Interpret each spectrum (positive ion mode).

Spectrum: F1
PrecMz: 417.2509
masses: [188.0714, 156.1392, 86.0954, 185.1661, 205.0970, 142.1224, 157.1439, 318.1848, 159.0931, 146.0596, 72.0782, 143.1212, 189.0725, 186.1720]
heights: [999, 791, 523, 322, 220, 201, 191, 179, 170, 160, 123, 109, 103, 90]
assignment: ["C11H10NO2+", "C9H18NO+", "C5H12N+", null, "C11H13N2O2+", "C8H16NO+", null, "C20H22N4+•", null, "C9H8NO+", null, null, null, null]
-> Likely formula C22H32N4O4 ([M+H]+, ion C22H33N4O4+). It comes off at 3.6 min.
Candidates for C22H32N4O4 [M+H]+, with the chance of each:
CCC(C)C(NC(=O)C(N)C(C)C)C(=O)NC(Cc1c[nH]c2ccccc12)C(=O)O: 14%
CC(C)CC(NC(=O)C(N)C(C)C)C(=O)NC(Cc1c[nH]c2ccccc12)C(=O)O: 12%
CC(C)CC(N)C(=O)NC(C(=O)NC(Cc1c[nH]c2ccccc12)C(=O)O)C(C)C: 12%
CCC(C)C(N)C(=O)NC(C(=O)NC(Cc1c[nH]c2ccccc12)C(=O)O)C(C)C: 11%
something else: 51%

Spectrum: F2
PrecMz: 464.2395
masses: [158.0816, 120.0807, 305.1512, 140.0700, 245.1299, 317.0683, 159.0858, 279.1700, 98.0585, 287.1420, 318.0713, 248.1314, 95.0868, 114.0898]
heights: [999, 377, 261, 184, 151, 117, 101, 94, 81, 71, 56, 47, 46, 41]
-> By mass alone: 158.0816 C7H12NO3+, 120.0807 C8H10N+. Often a marker: 120.0807 (phenylalanine immonium); isomers are possible. It comes off at 3.7 min.

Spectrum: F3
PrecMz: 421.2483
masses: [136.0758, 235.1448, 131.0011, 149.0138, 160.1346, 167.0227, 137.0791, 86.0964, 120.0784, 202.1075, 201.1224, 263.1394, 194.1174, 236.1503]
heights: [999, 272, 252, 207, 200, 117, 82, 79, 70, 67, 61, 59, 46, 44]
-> By mass alone: 136.0758 C8H10NO+, 86.0964 C5H12N+. Often a marker: 136.0758 (tyrosine immonium); isomers are possible. It comes off at 4.0 min.

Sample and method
Sample origin: Malus domestica
Acquired on: maXis
Preparation in this study: Methanol-water or ethanol-water extraction with internal standards (sulfa drugs); C18 reversed-phase UHPLC, Bruker maXis Impact QTOF, positive electrospray, LC-MS/MS.
Run details: extract: ethanol-water (9:1); strain: Granny; material: apple cider; method: maXis Impact HD, C18, positive
Tags: apple cider
Accession: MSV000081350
